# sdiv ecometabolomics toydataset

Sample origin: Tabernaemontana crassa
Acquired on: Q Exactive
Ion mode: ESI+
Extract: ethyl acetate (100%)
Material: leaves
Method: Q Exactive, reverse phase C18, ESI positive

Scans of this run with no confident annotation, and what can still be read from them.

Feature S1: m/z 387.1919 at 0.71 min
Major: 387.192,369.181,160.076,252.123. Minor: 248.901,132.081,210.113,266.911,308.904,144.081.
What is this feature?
Ion C21H27N2O5+, likely [M+H]+ of C21H26N2O5; structure open. Estimated probability 0.80.
Chance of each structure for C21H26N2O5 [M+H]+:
- COC(=O)C1C(O)OC(C)C2CN3CCC4(C(=O)Nc5ccccc54)C3CC21: 0.14
- other: 0.86
Assigned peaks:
- 387.192: precursor
- 369.181: C21H25N2O4+ (loss of H2O)
- 252.123: C13H18NO4+ (loss of C8H9NO)
- 210.113: C11H16NO3+ (loss of C10H11NO2)
- 160.076: C10H10NO+
- 144.081: C10H10N+
- 132.081: C9H10N+

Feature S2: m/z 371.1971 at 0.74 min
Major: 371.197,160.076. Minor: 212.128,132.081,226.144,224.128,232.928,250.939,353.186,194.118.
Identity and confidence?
Ion C21H27N2O4+, likely [M+H]+ of C21H26N2O4; structure open. Estimated probability 0.95.
Chance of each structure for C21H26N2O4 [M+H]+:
- COC(=O)C1C(O)CCC2CN3CCc4c([nH]c5ccc(O)cc45)C3CC21: 0.06
- COC(=O)C1C(O)CCC2CN3CCc4c(n(O)c5ccccc45)C3CC21: 0.04
- other: 0.90
Assigned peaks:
- 371.197: precursor
- 353.186: C21H25N2O3+ (loss of H2O)
- 226.144: C12H20NO3+ (loss of C9H7NO)
- 224.128: C12H18NO3+ (loss of C9H9NO)
- 212.128: C11H18NO3+ (loss of C10H9NO)
- 194.118: C11H16NO2+ (loss of C10H11NO2)
- 160.076: C10H10NO+
- 132.081: C9H10N+

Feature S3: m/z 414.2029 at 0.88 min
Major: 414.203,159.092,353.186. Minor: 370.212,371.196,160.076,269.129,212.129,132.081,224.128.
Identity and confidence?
Best ion formula, uncertain: C22H28N3O5+. Estimated probability 0.78.
Assigned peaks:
- 414.203: precursor
- 371.196: C21H27N2O4+ (loss of HNCO)
- 370.212: C21H28N3O3+ (loss of CO2)
- 353.186: C21H25N2O3+ (loss of CH3NO2)
- 269.129: C16H17N2O2+ (loss of C6H11NO3)
- 224.128: C12H18NO3+ (loss of C10H10N2O2)
- 212.129: C11H18NO3+
- 160.076: C10H10NO+
- 159.092: C10H11N2+
- 132.081: C9H10N+
